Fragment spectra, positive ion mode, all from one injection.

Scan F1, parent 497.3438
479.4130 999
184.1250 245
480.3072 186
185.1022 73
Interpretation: Best ion formula, uncertain: C24H51NO7P+. What was isolated is the M+1 isotope of that ion. Retention 7.5 min.

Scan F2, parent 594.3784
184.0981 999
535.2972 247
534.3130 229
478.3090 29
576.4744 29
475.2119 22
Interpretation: Composition C29H57NO9P+; not identified further. This scan alone may not settle the call. Retention 7.5 min.

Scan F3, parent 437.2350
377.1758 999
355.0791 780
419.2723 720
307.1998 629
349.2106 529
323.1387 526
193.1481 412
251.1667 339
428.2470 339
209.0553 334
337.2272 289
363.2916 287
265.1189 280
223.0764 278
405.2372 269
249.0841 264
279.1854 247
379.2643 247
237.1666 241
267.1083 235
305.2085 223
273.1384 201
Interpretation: Best ion formula, uncertain: C18H38NaO10+. This ion alone may not settle the call. Retention 2.6 min.

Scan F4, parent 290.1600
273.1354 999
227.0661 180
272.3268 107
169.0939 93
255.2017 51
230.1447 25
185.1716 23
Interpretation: Composition C13H24NO6+; not identified further. This scan alone may not settle the call. Retention 13.5 min.

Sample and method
Acquired on: LTQ Velos ETD
Run type: pooled QC
Method: LC-MS/MS lipidomics, positive mode
Data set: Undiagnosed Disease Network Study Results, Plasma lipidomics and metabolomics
